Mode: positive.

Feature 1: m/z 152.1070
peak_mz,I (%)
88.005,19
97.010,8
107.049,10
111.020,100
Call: Ion formula probably C9H14NO+. Some main peaks are unassigned, so the spectrum may be mixed. Retention time: 724 s.

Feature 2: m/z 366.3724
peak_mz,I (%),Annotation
55.055,8,C4H7+
57.071,14,C4H9+
69.070,18,C5H9+
71.086,8,C5H11+
81.070,9,C6H9+
83.086,20,C6H11+
95.086,14,C7H11+
97.102,17,C7H13+
109.101,14,C8H13+
114.091,8,C6H12NO+
121.101,9,C9H13+
221.003,12,
221.017,17,
221.029,15,
284.295,28,C18H38NO+
331.336,10,
349.346,20,
366.373,100,precursor
Call: Ion C24H48NO+, likely [M+H]+ of C24H47NO; structure open. Likely class: Fatty Acyls. (p = 0.88). Retention time: 724 s.

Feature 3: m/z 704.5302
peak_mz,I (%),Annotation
60.045,8,C2H6NO+
81.071,4,C6H9+
95.086,5,C7H11+
244.227,12,C14H30NO2+
266.284,21,C18H36N+
284.295,24,C18H38NO+
492.477,9,C32H62NO2+
510.488,100,C32H64NO3+
528.498,38,C32H66NO4+
Call: Tentatively Alpha-Galactouronosylceramide II, CCCCCCCCCCCCCCCC(O)C(COC1OC(C(=O)O)C(O)C(O)C1O)NC(=O)C(O)CCCCCCCCCCCC or a related isomer (C38H73NO10, [M+H]+). Likely class: Sphingolipids. (p = 0.70). Retention time: 724 s.
Chance of each structure for C38H73NO10 [M+H]+: Alpha-Galactouronosylceramide II, CCCCCCCCCCCCCCCC(O)C(COC1OC(C(=O)O)C(O)C(O)C1O)NC(=O)C(O)CCCCCCCCCCCC 70%; something else 30%

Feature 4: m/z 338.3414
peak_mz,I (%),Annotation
57.071,14,C4H9+
69.071,23,C5H9+
71.086,12,C5H11+
81.070,14,C6H9+
83.086,27,C6H11+
85.102,8,C6H13+
95.086,16,C7H11+
97.102,26,C7H13+
100.076,8,C5H10NO+
109.101,11,C8H13+
111.117,14,C8H15+
114.092,11,C6H12NO+
121.101,11,C9H13+
135.117,12,C10H15+
149.132,9,C11H17+
303.304,20,C22H39+
321.315,27,C22H41O+
338.341,100,precursor
Call: Ion C22H44NO+, likely [M+H]+ of C22H43NO; structure open. Likely class: Fatty Acyls. (p = 0.95). Retention time: 728 s.

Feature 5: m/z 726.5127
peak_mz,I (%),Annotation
217.070,18,C9H13O6+
217.084,9,
301.699,4,
550.480,83,C32H65NNaO4+
685.431,3,
726.512,100,precursor
Call: Ion C38H73NNaO10+, likely [M+Na]+ of C38H73NO10; structure open. (p = 0.71). Retention time: 728 s.
Chance of each structure for C38H73NO10 [M+Na]+: Alpha-Galactouronosylceramide II, CCCCCCCCCCCCCCCC(O)C(COC1OC(C(=O)O)C(O)C(O)C1O)NC(=O)C(O)CCCCCCCCCCCC 30%; CCCCCCCCCCCCCCC(O)C(O)C(COC1OC(C(=O)O)C(O)C(O)C1O)NC(=O)CCCCCCCCCCCCC (in silico) 5%; something else 65%

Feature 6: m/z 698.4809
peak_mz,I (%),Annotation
53.026,3,
220.783,18,
314.788,3,
350.182,3,C15H28NO8+
374.332,3,
374.356,3,
458.978,3,
522.449,66,C30H61NNaO4+
525.582,3,
698.481,100,precursor
Call: Ion C36H69NNaO10+, likely [M+Na]+ of C36H69NO10; structure open. This ion alone may not settle the call. (p = 0.90). Retention time: 729 s.

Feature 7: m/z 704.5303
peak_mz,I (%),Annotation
60.045,8,C2H6NO+
95.086,5,C7H11+
217.023,14,
244.227,9,C14H30NO2+
266.284,22,C18H36N+
284.294,20,
492.476,7,
510.488,100,C32H64NO3+
528.498,33,C32H66NO4+
Call: Tentatively Alpha-Galactouronosylceramide II, CCCCCCCCCCCCCCCC(O)C(COC1OC(C(=O)O)C(O)C(O)C1O)NC(=O)C(O)CCCCCCCCCCCC or a related isomer (C38H73NO10, [M+H]+). Likely class: Sphingolipids. (p = 0.69). Retention time: 730 s.
Chance of each structure for C38H73NO10 [M+H]+: Alpha-Galactouronosylceramide II, CCCCCCCCCCCCCCCC(O)C(COC1OC(C(=O)O)C(O)C(O)C1O)NC(=O)C(O)CCCCCCCCCCCC 69%; something else 31%

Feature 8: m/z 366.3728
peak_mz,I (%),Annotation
57.071,16,C4H9+
69.071,17,C5H9+
71.086,10,C5H11+
81.070,8,C6H9+
83.086,23,C6H11+
85.102,6,C6H13+
95.086,15,C7H11+
97.102,24,C7H13+
109.101,7,C8H13+
111.117,10,C8H15+
121.101,10,C9H13+
125.096,6,C8H13O+
135.117,12,C10H15+
214.792,69,
284.295,16,C18H38NO+
331.336,14,
349.347,23,C24H45O+
366.373,100,precursor
Call: The ion is C24H48NO+. Likely class: Fatty Acyls. (p = 1.00). Retention time: 730 s.

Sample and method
Study organism: Synechococcus and Environmental
Instrument: Q-Exactive HF
Preparation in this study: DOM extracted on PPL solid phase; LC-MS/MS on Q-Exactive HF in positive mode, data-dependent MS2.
Method: Q-Exactive HF, positive mode, MS2
Study: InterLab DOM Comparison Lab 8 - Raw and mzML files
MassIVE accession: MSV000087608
